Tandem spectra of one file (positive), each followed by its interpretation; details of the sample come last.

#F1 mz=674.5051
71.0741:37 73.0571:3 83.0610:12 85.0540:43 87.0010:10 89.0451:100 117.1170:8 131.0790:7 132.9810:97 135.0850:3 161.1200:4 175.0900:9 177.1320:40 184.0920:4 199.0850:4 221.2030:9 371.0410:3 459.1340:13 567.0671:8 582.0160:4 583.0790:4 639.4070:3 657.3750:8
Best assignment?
Composition C33H72NO12+; not identified further. This scan alone may not settle the call. Much of the strong signal is not assigned to this ion. tR 14.5 min.

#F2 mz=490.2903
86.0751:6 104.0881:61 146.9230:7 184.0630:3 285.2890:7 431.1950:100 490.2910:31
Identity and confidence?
Ion formula probably C22H46NNaO7P+. This scan alone may not settle the call. Much of the strong signal is not assigned to this ion. tR 14.5 min.

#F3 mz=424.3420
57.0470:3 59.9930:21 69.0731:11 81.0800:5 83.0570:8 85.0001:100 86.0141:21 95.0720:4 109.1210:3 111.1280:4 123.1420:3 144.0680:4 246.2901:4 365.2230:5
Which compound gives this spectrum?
Ion formula probably C25H46NO4+. Much of the strong signal is not assigned to this ion. tR 14.5 min.

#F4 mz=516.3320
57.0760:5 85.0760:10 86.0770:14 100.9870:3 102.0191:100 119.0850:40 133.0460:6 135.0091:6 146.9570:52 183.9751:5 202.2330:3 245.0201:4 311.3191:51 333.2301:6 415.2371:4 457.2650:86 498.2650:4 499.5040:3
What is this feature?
Ion formula probably C30H46NO6+. tR 14.5 min.

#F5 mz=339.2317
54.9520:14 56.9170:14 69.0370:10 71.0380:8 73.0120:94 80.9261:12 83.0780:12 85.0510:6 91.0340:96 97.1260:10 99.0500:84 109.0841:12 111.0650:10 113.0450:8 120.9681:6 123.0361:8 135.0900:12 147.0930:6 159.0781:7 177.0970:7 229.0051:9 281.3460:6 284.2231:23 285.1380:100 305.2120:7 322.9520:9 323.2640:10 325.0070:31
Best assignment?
Ion formula probably C23H31O2+. This scan alone may not settle the call. Much of the strong signal is not assigned to this ion. tR 14.5 min.

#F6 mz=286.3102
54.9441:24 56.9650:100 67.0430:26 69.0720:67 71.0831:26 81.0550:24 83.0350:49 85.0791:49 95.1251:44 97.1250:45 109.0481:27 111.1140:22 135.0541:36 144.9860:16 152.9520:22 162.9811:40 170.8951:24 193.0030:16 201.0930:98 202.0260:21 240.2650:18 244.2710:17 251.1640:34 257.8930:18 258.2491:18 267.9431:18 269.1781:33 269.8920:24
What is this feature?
Ion formula probably C18H40NO+. This scan alone may not settle the call. Much of the strong signal is not assigned to this ion. tR 14.5 min.

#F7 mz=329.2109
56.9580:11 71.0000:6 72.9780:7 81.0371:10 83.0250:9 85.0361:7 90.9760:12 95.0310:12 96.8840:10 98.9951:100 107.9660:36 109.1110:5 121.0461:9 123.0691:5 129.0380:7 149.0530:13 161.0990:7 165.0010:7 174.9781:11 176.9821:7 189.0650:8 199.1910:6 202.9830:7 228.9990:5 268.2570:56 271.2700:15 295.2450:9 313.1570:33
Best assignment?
Ion formula probably C21H29O3+. This scan alone may not settle the call. Much of the strong signal is not assigned to this ion. tR 14.5 min.

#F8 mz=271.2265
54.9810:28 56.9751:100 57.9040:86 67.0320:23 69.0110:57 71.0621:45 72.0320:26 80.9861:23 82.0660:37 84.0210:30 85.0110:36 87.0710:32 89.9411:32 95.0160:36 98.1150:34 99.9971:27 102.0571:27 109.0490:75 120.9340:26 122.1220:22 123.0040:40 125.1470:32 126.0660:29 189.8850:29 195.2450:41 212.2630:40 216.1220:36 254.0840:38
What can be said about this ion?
No confident formula. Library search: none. tR 14.5 min.

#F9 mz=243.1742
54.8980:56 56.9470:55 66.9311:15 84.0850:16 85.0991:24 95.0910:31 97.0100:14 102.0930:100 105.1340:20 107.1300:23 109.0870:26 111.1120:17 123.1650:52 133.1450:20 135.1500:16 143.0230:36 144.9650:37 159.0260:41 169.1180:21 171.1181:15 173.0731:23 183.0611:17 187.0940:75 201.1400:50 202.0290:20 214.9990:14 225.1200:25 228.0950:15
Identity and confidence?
No confident formula. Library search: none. tR 14.5 min.

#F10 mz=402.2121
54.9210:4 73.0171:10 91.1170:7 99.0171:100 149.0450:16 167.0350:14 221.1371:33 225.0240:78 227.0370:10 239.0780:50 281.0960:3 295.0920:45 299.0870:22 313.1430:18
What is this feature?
Ion formula probably C19H32NO8+. This scan alone may not settle the call. Much of the strong signal is not assigned to this ion. tR 14.5 min.

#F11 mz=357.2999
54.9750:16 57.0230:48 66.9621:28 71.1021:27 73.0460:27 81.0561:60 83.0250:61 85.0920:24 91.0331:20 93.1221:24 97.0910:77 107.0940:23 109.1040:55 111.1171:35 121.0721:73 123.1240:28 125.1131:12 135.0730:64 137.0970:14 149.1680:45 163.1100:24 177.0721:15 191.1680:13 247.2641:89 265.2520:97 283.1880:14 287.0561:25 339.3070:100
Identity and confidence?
Ion formula probably C21H41O4+. Much of the strong signal is not assigned to this ion. tR 14.5 min.

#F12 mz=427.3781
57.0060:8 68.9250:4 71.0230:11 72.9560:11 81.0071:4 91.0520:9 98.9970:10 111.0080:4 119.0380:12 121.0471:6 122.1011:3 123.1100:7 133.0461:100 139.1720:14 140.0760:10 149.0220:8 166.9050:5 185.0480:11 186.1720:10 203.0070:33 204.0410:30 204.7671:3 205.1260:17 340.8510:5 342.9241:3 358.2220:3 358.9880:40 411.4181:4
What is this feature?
Ion formula probably C26H51O4+. Much of the strong signal is not assigned to this ion. tR 14.5 min.

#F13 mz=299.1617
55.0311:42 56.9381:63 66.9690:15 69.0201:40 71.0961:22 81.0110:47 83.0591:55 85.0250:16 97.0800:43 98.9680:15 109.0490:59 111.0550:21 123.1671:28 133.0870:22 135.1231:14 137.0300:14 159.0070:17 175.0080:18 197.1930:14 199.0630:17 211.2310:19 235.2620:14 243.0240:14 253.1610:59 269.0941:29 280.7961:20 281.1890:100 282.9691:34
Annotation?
No confident formula. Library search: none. tR 14.5 min.

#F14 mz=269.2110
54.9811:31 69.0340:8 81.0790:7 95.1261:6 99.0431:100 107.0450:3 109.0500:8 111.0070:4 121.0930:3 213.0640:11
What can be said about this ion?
Ion formula probably C16H29O3+. tR 14.5 min.
Assigned peaks: 69.0340: C4H5O+; 99.0431: C5H7O2+ (loss of C11H22O)

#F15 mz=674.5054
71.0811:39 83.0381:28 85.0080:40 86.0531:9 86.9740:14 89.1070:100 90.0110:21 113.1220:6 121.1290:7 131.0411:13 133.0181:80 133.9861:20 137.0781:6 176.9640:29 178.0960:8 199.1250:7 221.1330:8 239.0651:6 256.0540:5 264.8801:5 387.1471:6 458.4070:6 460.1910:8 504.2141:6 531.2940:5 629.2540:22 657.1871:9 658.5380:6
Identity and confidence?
Composition C33H72NO12+; not identified further. This scan alone may not settle the call. Much of the strong signal is not assigned to this ion. tR 14.5 min.

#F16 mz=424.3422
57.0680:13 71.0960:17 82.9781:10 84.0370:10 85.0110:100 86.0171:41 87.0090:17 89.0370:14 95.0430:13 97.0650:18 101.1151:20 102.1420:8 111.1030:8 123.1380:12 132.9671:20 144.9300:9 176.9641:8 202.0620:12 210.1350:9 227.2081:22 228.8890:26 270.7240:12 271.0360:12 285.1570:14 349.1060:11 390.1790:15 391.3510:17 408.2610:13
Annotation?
Ion formula probably C25H46NO4+. Much of the strong signal is not assigned to this ion. tR 14.5 min.

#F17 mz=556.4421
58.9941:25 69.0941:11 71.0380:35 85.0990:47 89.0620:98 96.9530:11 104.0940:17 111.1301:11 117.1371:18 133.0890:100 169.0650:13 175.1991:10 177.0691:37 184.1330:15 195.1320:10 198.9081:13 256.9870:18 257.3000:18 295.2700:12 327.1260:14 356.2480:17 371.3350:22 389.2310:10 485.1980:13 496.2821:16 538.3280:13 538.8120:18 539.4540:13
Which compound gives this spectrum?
Ion formula probably C28H62NO9+. tR 14.5 min.

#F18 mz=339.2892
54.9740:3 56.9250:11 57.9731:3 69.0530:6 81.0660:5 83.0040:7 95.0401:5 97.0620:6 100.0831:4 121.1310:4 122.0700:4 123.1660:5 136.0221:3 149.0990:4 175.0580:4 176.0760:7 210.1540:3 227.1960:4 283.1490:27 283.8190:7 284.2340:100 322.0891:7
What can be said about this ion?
Ion formula probably C21H39O3+. tR 14.5 min.

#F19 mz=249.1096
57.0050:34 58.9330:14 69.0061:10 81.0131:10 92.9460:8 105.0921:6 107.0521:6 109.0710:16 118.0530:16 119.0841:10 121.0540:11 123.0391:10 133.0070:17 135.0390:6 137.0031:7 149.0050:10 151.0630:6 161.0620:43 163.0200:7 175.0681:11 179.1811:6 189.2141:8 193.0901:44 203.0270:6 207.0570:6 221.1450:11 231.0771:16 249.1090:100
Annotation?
Composition C12H18NaO4+; not identified further. Another ion of the same compound would help confirm this. Much of the strong signal is not assigned to this ion. tR 14.5 min.

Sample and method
Organism: Homo sapiens
MS platform: Orbitrap Eclipse
Material: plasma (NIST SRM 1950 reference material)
Method: MS/MS in quadrupole linear ion trap
Study: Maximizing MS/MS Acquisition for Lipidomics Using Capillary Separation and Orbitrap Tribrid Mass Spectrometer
